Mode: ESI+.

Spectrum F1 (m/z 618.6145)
252.269   0.125 (C17H34N+)
264.269   0.281 (C18H34N+)
282.281   0.040 (C18H36NO+)
354.373   0.019 (C23H48NO+)
588.606   0.038 (C40H78NO+ (loss of CH2O))
600.610   0.068 (C41H78NO+ (loss of H2O))
616.621   0.010
618.615   1.000 (precursor)
What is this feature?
Ion formula C41H80NO2+; adduct and structure open. A better scan would help confirm this. Retention time: 8.2 min.

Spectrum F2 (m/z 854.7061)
264.268   0.089 (C18H34N+)
644.631   0.057 (C43H82NO2+)
656.630   0.328 (C44H82NO2+ (loss of C6H14O7))
658.647   0.039
674.643   0.380 (C44H84NO3+ (loss of C6H12O6))
692.653   0.041 (C44H86NO4+ (loss of C6H10O5))
836.695   1.000 (C50H94NO8+ (loss of H2O))
854.701   0.430 (precursor)
What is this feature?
Tentatively the lipid HexCer 44:2;O3 (C50H95NO9, [M+H]+). Retention time: 8.3 min.

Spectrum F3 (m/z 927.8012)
264.269   0.059 (C18H34N+)
509.368   0.040 (C26H53O9+)
618.618   0.036
630.615   0.260 (C42H80NO2+)
648.628   0.358 (C42H82NO3+)
666.637   0.037
810.681   1.000 (C48H92NO8+ (loss of C6H15NO))
828.689   0.230 (C48H94NO9+ (loss of C6H13N))
867.639   0.044
869.680   0.198
927.794   0.648 (precursor)
Annotation?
Tentatively the lipid HexCer 48:2;O3 (C54H103NO9, [M+NH4]+). Retention time: 8.3 min.

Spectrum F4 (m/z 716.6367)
341.304   0.298 (C21H41O3+)
415.344   0.086 (C24H47O5+)
607.566   0.062 (C39H75O4+ (loss of C3H11NO3))
681.601   1.000 (C42H81O6+ (loss of H2O + NH3))
699.607   0.072
716.636   0.329 (precursor)
Which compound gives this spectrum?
Tentatively CCCCCCCCCCCCCCCCCC(=O)OCC(O)COCC(CO)OC(=O)CCCCCCCCCCCCCCCCC or a related isomer (C42H82O7, [M+NH4]+). Retention time: 8.3 min.
Ranked candidates for C42H82O7 [M+NH4]+: CCCCCCCCCCCCCCCCCC(=O)OCC(O)COCC(O)COC(=O)CCCCCCCCCCCCCCCCC 0.12; CCCCCCCCCCCCCCCCCC(=O)OCC(COCC(O)CO)OC(=O)CCCCCCCCCCCCCCCCC 0.07; CCCCCCCCCCCCCCCCCC(=O)OC(CO)COCC(CO)OC(=O)CCCCCCCCCCCCCCCCC 0.06; CCCCCCCCCCCCCCCCCC(=O)OCC(O)COCC(CO)OC(=O)CCCCCCCCCCCCCCCCC 0.04; CCCCCCCCCCCCCCCCCC(=O)OCC(COC(=O)CCCCCCCCCCCCCCCCC)OCC(O)CO (in silico) 0.03; not listed 0.68

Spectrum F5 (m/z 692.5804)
263.237   0.027 (C18H31O+)
316.274   0.015
341.308   0.022
342.308   0.039
343.313   0.020
390.311   0.022
391.308   0.019
393.297   0.022 (C24H41O4+)
395.315   0.288 (C24H43O4+)
407.316   0.024 (C25H43O4+)
421.330   0.451 (C26H45O4+)
573.487   0.419 (C37H65O4+ (loss of C5H13NO2))
577.513   0.032
587.500   0.040 (C38H67O4+ (loss of C4H11NO2))
657.567   0.030
675.571   0.109
692.580   1.000 (precursor)
What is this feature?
Best ion formula, uncertain: C42H78NO6+. Retention time: 8.4 min.

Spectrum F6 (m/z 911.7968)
264.269   0.122 (C18H34N+)
492.372   0.035
493.376   0.049
614.620   0.099 (C42H80NO+)
632.631   0.392 (C42H82NO2+)
650.642   0.059 (C42H84NO3+)
794.684   1.000 (C48H92NO7+ (loss of C6H15NO))
812.695   0.520 (C48H94NO8+ (loss of C6H13N))
911.797   0.450 (precursor)
Best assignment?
Tentatively the lipid HexCer 48:2;O2 (C54H103NO8, [M+NH4]+). Retention time: 8.4 min.

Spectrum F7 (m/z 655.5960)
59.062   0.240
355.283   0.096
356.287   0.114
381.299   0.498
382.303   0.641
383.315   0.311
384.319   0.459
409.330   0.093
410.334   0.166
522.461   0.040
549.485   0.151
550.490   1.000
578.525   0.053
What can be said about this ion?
Ion formula C42H80NaO3+; adduct and structure open. Another ion of the same compound would help confirm this. Some main peaks are unassigned, so the spectrum may be mixed. Retention time: 8.5 min.

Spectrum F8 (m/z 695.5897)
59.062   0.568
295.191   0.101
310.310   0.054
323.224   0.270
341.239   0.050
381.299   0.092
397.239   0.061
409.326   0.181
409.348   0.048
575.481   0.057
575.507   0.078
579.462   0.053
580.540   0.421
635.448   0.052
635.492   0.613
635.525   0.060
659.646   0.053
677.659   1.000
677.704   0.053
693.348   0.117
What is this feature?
Ion formula C41H79N2O6+; adduct and structure open. Another ion of the same compound would help confirm this. Retention time: 8.5 min.

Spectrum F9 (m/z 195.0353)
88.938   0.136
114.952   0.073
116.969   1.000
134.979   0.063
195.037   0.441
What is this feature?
Reads as inorganic or metal-containing ion. Retention time: 8.5 min.

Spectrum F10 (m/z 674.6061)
217.198   0.041
264.271   0.036
297.256   0.041 (C22H33+)
315.267   0.180 (C22H35O+)
339.292   0.049
388.287   0.062
389.303   0.403 (C25H41O3+)
391.315   0.084
639.568   0.271 (C43H75O3+ (loss of H2O + NH3))
657.577   1.000 (C43H77O4+ (loss of NH3))
674.602   0.488 (precursor)
What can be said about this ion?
Best ion formula, uncertain: C43H80NO4+. Retention time: 8.5 min.

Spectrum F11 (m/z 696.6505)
59.062   0.055
83.091   0.012
100.113   0.261 (C6H14N+)
310.317   0.010
581.541   0.102
632.635   0.058 (C42H82NO2+ (loss of CH2O2 + H2O))
636.496   0.070
661.615   0.010
678.609   0.019
678.664   0.121
696.647   1.000 (precursor)
What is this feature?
Ion formula C43H86NO5+; adduct and structure open. A better scan would help confirm this. Retention time: 8.5 min.
Ranked candidates for C43H85NO5 [M+H]+: CC(C)CCC(COC(=O)CCCCCCCC(CCCCCCCC(=O)OCC(CCC(C)C)C(C)C)OCCCCN(C)C)C(C)C 0.12; not listed 0.88

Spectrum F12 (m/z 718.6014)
184.072   0.053
261.219   0.007
282.278   0.162 (C18H36NO+)
283.283   0.011
339.288   0.122 (C21H39O3+)
341.305   0.017 (C21H41O3+)
342.310   0.025
343.302   0.017 (C24H39O+)
416.337   0.025 (C23H46NO5+)
417.342   0.025
419.320   0.079
421.331   0.187 (C26H45O4+)
423.346   0.100 (C26H47O4+)
447.340   0.007
543.478   0.009 (C36H63O3+ (loss of C8H17NO3))
577.517   0.151 (C37H69O4+ (loss of C7H11NO2))
599.504   0.194 (C39H67O4+ (loss of C5H13NO2))
603.529   0.017 (C39H71O4+ (loss of C5H9NO2))
608.578   0.011 (C42H74NO+ (loss of C2H6O5))
609.570   0.019
682.607   0.010
683.554   0.006
683.611   0.099
701.571   0.067 (C44H77O6+ (loss of NH3))
701.620   0.019
718.591   1.000 (precursor)
What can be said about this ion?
Best ion formula, uncertain: C44H80NO6+. Retention time: 8.5 min.

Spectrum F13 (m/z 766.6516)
465.360   0.021
467.374   0.332 (C28H51O5+)
493.388   0.534 (C30H53O5+)
577.516   0.352 (C37H69O4+ (loss of C9H19NO3))
766.654   1.000 (precursor)
Identity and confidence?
Best ion formula, uncertain: C46H88NO7+. Retention time: 8.6 min.

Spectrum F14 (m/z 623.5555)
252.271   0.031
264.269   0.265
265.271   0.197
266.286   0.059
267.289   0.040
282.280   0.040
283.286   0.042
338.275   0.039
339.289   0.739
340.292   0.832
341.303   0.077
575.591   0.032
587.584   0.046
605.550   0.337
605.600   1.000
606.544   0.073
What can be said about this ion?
Ion formula C39H75O5+; adduct and structure open. A better scan would help confirm this. Some main peaks are unassigned, so the spectrum may be mixed. Retention time: 8.6 min.

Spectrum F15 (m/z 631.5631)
119.087   0.013
147.118   0.010
159.117   0.010 (C12H15+)
161.128   0.012
171.115   0.013
175.148   0.010 (C13H19+)
187.152   0.012
189.163   0.019 (C14H21+)
203.179   0.033 (C15H23+)
213.168   0.016
245.225   0.026 (C18H29+)
250.257   0.012
259.201   0.010
262.251   0.033
263.255   0.028
264.269   0.032
265.272   0.037
269.225   0.072 (C20H29+)
280.264   0.013
287.237   0.168 (C20H31O+)
305.250   0.010 (C20H33O2+)
345.331   0.009
361.272   0.101 (C23H37O3+)
363.286   0.037
613.550   0.105 (C41H73O3+ (loss of H2O))
613.585   0.027
613.615   0.020
631.562   1.000 (precursor)
Which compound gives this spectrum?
Best ion formula, uncertain: C41H75O4+. Another ion of the same compound would help confirm this. Retention time: 8.6 min.

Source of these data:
Sample origin: Mus musculus
Material: sciatic nerve
Treatment: control diet
Method: QTOF positive mode
Genotype: wild type
Time: 36 weeks of age
Strain: BTBR
Data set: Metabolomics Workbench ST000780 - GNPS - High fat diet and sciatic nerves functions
